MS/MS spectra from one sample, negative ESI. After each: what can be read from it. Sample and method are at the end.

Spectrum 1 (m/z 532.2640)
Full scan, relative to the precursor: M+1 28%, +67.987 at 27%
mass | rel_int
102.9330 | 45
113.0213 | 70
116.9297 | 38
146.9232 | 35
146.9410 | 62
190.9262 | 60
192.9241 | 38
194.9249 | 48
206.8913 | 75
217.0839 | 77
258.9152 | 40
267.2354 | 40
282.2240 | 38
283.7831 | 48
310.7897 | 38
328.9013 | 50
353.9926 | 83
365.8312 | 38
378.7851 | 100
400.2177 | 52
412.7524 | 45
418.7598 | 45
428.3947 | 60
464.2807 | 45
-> Tentative composition C23H44NNaO9P-. This ion alone may not settle the call. Some main peaks are unassigned, so the spectrum may be mixed. Elutes at 523 s. Collision energy 15.

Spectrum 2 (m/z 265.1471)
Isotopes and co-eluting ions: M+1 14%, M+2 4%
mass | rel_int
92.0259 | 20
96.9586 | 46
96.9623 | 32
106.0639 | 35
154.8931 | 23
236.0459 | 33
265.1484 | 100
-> Tentative composition C12H25O4S-. A better scan would help confirm this. Elutes at 543 s. Collision energy 15.

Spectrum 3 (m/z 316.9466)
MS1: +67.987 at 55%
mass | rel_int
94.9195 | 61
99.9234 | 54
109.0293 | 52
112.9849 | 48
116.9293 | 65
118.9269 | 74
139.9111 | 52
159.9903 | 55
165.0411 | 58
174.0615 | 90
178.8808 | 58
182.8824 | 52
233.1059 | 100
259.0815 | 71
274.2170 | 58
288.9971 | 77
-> Reads as inorganic or metal-containing ion. A better scan would help confirm this. Estimated probability 0.78. Elutes at 572 s. Collision energy 15.

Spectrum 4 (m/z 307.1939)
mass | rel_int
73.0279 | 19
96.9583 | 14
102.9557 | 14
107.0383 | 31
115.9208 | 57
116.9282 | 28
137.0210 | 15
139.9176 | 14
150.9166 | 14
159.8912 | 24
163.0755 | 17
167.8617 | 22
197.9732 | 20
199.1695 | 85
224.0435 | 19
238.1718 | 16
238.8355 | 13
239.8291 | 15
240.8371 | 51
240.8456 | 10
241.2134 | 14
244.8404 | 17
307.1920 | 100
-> Tentative composition C18H27O4-. A better scan would help confirm this. Some main peaks are unassigned, so the spectrum may be mixed. The spectrum may be mixed. Elutes at 575 s. Collision energy 15.

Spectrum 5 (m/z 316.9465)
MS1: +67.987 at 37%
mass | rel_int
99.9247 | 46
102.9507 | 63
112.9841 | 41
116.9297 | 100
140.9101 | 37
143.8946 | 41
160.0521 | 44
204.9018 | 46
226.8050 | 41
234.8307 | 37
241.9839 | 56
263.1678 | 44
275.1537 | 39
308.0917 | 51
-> Reads as inorganic or metal-containing ion. A better scan would help confirm this. Estimated probability 0.78. Elutes at 555 s. Collision energy 15.

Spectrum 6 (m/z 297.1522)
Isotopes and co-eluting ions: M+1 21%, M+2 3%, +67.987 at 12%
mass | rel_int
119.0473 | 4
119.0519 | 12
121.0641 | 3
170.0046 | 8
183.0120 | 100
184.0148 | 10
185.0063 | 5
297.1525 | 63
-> C16H25O3S-; most likely C16H26O3S as [M-H]-. No structure assigned. A better scan would help confirm this. Estimated probability 0.91. Elutes at 619 s. Collision energy 15.
Peaks:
297.1525: C16H25O3S- precursor
183.0120: C8H7O3S-

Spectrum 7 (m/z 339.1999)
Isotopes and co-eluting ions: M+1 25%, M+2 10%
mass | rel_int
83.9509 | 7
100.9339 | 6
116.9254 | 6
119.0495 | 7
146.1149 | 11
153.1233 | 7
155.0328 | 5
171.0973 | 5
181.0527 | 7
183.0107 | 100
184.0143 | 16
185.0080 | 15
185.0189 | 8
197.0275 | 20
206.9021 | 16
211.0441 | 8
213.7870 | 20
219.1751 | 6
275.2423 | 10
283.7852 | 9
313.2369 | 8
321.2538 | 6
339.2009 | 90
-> C19H31O3S-; most likely C19H32O3S as [M-H]-. No structure assigned. Estimated probability 0.84. Elutes at 519 s. Collision energy 15.
Peaks:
339.2009: C19H31O3S- precursor
219.1751: C15H23O-
211.0441: C10H11O3S-
197.0275: C9H9O3S-
183.0107: C8H7O3S-
119.0495: C8H7O-
Ranked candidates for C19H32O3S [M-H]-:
0.38 4-tridecylbenzenesulfonic acid, CCCCCCCCCCCCCc1ccc(S(=O)(=O)O)cc1
0.04 4-tridecan-3-ylbenzenesulfonic acid, CCCCCCCCCCC(CC)c1ccc(S(=O)(=O)O)cc1
0.03 3-tridecylbenzenesulfonic acid, CCCCCCCCCCCCCc1cccc(S(=O)(=O)O)c1
0.55 not listed

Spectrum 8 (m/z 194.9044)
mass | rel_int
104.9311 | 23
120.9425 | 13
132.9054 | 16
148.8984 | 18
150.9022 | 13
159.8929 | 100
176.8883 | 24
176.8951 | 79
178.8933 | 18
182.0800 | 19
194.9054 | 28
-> Reads as inorganic or metal-containing ion. A better scan would help confirm this. Estimated probability 0.77. Elutes at 544 s. Collision energy 15.

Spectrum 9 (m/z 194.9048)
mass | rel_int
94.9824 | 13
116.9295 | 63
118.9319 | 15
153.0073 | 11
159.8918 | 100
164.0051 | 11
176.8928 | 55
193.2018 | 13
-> Reads as inorganic or metal-containing ion. Estimated probability 0.80. The spectrum may be mixed. Elutes at 528 s. Collision energy 15.

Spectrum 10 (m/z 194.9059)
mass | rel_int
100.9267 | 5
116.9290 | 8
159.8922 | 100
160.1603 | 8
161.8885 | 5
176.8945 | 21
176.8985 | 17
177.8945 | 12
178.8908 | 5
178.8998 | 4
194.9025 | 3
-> Reads as inorganic or metal-containing ion. Estimated probability 0.80. The spectrum may be mixed. Elutes at 576 s. Collision energy 15.

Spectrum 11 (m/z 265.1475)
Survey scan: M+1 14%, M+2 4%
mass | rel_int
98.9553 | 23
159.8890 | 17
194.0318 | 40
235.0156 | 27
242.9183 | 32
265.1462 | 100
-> Tentative composition C12H25O4S-. A better scan would help confirm this. Elutes at 552 s. Collision energy 15.

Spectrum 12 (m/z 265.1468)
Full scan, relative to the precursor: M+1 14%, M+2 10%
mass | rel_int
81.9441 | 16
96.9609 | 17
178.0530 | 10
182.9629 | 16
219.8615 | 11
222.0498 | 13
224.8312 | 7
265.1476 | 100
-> The ion is C12H25O4S-. A better scan would help confirm this. Elutes at 536 s. Collision energy 15.

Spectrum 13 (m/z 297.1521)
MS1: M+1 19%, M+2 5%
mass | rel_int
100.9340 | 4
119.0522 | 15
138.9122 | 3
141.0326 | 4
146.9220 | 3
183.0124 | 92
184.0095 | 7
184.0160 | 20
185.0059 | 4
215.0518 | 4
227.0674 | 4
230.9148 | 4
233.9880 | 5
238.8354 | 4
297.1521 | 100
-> C16H25O3S-; most likely C16H26O3S as [M-H]-. No structure assigned. Class: Benzene and substituted derivatives. A better scan would help confirm this. Estimated probability 0.92. Elutes at 604 s. Collision energy 15.
Peaks:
297.1521: C16H25O3S- precursor
183.0124: C8H7O3S-
Ranked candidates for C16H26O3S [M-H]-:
0.12 4-decan-5-ylbenzenesulfonic acid, CCCCCC(CCCC)c1ccc(S(=O)(=O)O)cc1
0.04 4-decan-3-ylbenzenesulfonic acid, CCCCCCCC(CC)c1ccc(S(=O)(=O)O)cc1
0.03 C10-LAS, CCCCCCC(CCC)c1ccc(S(=O)(=O)O)cc1
0.81 not listed

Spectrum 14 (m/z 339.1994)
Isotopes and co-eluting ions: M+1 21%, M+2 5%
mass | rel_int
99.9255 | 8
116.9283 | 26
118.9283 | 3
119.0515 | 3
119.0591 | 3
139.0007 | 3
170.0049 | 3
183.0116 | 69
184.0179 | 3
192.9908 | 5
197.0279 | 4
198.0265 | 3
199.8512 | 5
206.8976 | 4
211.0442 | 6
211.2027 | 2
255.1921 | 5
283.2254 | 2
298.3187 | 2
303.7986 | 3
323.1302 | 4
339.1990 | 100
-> C19H31O3S-; most likely C19H32O3S as [M-H]-. No structure assigned. Class: Benzene and substituted derivatives. Estimated probability 0.90. Elutes at 591 s. Collision energy 15.
Peaks:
339.1990: C19H31O3S- precursor
211.0442: C10H11O3S-
197.0279: C9H9O3S-
183.0116: C8H7O3S-
Ranked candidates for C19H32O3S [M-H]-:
0.38 4-tridecylbenzenesulfonic acid, CCCCCCCCCCCCCc1ccc(S(=O)(=O)O)cc1
0.06 3-tridecylbenzenesulfonic acid, CCCCCCCCCCCCCc1cccc(S(=O)(=O)O)c1
0.05 4-tridecan-3-ylbenzenesulfonic acid, CCCCCCCCCCC(CC)c1ccc(S(=O)(=O)O)cc1
0.51 not listed

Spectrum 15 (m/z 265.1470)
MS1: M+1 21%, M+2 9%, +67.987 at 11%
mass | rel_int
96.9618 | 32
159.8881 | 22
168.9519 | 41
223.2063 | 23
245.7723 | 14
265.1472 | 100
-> Tentative composition C12H25O4S-. A better scan would help confirm this. Elutes at 526 s. Collision energy 15.

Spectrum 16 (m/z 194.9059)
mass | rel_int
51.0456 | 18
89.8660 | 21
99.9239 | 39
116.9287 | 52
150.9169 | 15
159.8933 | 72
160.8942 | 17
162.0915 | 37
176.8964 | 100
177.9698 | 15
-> Reads as inorganic or metal-containing ion. Estimated probability 0.80. The spectrum may be mixed. Elutes at 555 s. Collision energy 15.

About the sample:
Instrument: Waters SYNAPT G2-S
